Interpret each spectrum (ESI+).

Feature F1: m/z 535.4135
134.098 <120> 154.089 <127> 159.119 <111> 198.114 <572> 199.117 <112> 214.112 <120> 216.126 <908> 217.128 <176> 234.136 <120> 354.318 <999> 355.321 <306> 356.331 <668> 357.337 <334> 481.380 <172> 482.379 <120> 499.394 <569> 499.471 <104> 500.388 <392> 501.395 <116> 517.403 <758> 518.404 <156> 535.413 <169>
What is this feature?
Best ion formula, uncertain: C31H55N2O5+. Retention 9.6 min.
Peaks:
m/z 535.413 C31H55N2O5+ precursor
m/z 517.403 C31H53N2O4+
m/z 499.394 C31H51N2O3+
m/z 481.380 C31H49N2O2+
m/z 356.331 C25H42N+
m/z 354.318 C25H40N+
m/z 234.136 C10H20NO5+
m/z 216.126 C10H18NO4+
m/z 198.114 C10H16NO3+
m/z 159.119 C12H15+
m/z 134.098 C9H12N+

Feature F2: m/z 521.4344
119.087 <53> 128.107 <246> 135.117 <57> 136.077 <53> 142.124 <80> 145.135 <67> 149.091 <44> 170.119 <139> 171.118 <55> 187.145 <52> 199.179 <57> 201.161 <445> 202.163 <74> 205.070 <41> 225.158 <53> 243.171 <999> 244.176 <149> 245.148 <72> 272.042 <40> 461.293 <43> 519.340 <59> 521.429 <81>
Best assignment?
Fragments with one fitting formula: 171.118 C13H15+, 170.119 C9H16NO2+, 142.124 C8H16NO+. Retention 9.6 min.

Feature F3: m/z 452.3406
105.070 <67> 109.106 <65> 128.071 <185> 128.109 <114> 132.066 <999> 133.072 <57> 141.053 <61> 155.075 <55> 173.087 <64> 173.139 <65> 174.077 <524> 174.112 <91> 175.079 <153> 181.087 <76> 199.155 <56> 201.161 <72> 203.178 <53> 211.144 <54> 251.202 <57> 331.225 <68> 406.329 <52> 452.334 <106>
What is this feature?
Best ion formula, uncertain: C26H46NO5+. Retention 9.6 min.
Peaks:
m/z 452.334 C26H46NO5+ precursor
m/z 251.202 C16H27O2+
m/z 181.087 C10H13O3+
m/z 174.112 C8H16NO3+
m/z 174.077 C7H12NO4+
m/z 132.066 C5H10NO3+
m/z 128.071 C6H10NO2+
m/z 105.070 C8H9+

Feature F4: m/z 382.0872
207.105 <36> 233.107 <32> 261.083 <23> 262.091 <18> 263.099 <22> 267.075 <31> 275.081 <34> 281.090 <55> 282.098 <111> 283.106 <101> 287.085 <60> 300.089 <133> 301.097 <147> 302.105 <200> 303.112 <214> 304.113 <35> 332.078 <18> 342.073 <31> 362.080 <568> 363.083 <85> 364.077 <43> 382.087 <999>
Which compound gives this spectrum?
Likely celecoxib, Cc1ccc(-c2cc(C(F)(F)F)nn2-c2ccc(S(N)(=O)=O)cc2)cc1 (C17H14F3N3O2S, [M+H]+). Retention 8.5 min.
Peaks:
m/z 382.087 C17H15F3N3O2S+ precursor
m/z 364.077 C17H13F3N3OS+
m/z 362.080 C17H14F2N3O2S+
m/z 303.112 C17H14F3N2+ from *c1ccc(-n2nc(C(F)(F)F)cc2-c2ccc(C)cc2)cc1
m/z 301.097 C17H12F3N2+ from *c1ccc(-n2nc(C(F)(F)F)cc2-c2ccc(C)cc2)cc1
m/z 275.081 C15H10F3N2+
m/z 233.107 C16H13N2+
Structure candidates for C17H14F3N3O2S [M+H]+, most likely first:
celecoxib, Cc1ccc(-c2cc(C(F)(F)F)nn2-c2ccc(S(N)(=O)=O)cc2)cc1 0.82
Cc1cccc(-c2cc(C(F)(F)F)nn2-c2ccc(S(N)(=O)=O)cc2)c1 0.04
something else 0.14

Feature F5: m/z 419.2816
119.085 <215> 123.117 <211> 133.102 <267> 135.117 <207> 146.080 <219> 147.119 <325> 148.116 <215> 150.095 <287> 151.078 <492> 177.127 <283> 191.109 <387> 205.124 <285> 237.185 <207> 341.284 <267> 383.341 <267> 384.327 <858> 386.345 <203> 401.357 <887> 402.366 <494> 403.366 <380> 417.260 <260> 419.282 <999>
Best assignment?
Fragments with one fitting formula: 133.102 C10H13+, 123.117 C9H15+. Retention 8.9 min.

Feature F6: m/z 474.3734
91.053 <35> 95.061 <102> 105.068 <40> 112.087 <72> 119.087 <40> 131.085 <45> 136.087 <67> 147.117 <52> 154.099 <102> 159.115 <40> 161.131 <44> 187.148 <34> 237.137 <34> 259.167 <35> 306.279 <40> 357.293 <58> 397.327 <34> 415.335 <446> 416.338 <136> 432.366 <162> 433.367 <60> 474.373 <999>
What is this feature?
Fragments with one fitting formula: 119.087 C9H11+, 95.061 C5H7N2+. Retention 8.8 min.

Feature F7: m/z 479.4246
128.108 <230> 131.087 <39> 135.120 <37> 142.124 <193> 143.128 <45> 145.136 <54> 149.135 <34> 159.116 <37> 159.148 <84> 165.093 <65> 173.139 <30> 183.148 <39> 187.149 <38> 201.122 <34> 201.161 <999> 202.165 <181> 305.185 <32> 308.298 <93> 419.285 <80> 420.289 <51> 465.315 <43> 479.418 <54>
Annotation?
Candidate ion formulas, none certain: C29H55N2O3+, score 0.33. Retention 9.2 min.

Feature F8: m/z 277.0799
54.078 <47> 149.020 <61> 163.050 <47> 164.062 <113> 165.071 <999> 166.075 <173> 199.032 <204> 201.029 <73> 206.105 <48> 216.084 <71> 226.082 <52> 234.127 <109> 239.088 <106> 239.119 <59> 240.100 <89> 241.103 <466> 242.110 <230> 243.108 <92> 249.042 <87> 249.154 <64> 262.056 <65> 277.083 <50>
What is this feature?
Precursor loses HCl to 241.103, C6H6 to 199.032. Candidate ion formulas, none certain: C19H14Cl+, score 0.43. Retention 9.0 min.

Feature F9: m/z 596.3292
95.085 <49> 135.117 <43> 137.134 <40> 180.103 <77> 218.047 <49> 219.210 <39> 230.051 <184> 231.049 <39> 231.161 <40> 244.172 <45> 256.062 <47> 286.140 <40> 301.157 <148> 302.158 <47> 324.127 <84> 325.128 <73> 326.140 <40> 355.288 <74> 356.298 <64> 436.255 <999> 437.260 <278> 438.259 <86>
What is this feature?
Candidate ion formulas, none certain: C31H50NO8S+, score 0.22. Retention 9.5 min.

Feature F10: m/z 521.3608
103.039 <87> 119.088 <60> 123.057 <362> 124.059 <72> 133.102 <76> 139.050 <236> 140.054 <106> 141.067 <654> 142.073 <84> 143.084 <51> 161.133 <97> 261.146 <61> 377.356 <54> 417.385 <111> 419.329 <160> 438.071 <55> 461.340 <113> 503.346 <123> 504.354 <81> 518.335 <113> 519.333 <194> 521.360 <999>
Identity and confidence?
Precursor loses H2O to 503.346, C2H4O2 to 461.340. Fragments with one fitting formula: 133.102 C10H13+, 103.039 C4H7O3+. Candidate ion formulas, none certain: C29H49N2O6+, score 0.14. Retention 8.7 min.

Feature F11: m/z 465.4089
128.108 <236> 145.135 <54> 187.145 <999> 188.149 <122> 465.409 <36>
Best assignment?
Candidate ion formulas, none certain: C28H53N2O3+, score 0.75. Top candidate: [M+H]+ of C28H52N2O3. Under C28H53N2O3+: fragments: 187.145 C9H19N2O2+, 145.135 C7H17N2O+, 128.108 C7H14NO+. Retention 8.9 min.

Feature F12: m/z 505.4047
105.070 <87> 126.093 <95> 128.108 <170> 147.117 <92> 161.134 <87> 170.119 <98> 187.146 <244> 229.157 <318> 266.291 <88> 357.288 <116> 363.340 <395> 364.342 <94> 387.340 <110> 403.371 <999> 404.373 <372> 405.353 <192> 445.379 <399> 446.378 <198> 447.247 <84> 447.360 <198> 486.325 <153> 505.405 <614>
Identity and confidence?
Precursor loses C2H4O2 to 445.379. Fragments with one fitting formula: 170.119 C9H16NO2+, 161.134 C12H17+, 105.070 C8H9+. Candidate ion formulas, none certain: C30H53N2O4+, score 0.32. Retention 8.5 min.

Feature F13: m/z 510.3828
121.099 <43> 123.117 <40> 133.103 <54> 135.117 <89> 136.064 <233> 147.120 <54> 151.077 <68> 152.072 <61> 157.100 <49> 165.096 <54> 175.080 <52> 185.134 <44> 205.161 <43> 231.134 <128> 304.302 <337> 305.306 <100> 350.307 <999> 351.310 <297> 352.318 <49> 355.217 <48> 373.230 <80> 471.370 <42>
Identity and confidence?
Fragments with one fitting formula: 152.072 C8H10NO2+, 135.117 C10H15+, 133.103 C10H13+. Retention 8.7 min.

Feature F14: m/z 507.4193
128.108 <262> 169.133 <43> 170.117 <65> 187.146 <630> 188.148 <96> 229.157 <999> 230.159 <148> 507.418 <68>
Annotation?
Candidate ion formulas, none certain: C30H55N2O4+, score 0.62. Under C30H55N2O4+: main product ions: 229.157 C11H21N2O3+, 187.146 C9H19N2O2+, 170.117 C9H16NO2+, 169.133 C9H17N2O+, 128.108 C7H14NO+. Retention 9.4 min.

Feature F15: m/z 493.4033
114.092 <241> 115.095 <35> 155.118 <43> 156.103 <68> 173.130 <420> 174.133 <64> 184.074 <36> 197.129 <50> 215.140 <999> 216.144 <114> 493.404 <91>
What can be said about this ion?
Candidate ion formulas, none certain: C29H53N2O4+, score 0.65. Under C29H53N2O4+: main product ions: 215.140 C10H19N2O3+, 197.129 C10H17N2O2+, 173.130 C8H17N2O2+, 156.103 C8H14NO2+, 155.118 C8H15N2O+, 114.092 C6H12NO+. Retention 9.2 min.

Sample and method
Organisms in the study include: Homo sapiens, Rattus norvegicus
Mass spectrometer: maXis
Preparation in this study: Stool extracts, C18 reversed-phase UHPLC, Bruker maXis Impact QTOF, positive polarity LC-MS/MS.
Material: stool
Method: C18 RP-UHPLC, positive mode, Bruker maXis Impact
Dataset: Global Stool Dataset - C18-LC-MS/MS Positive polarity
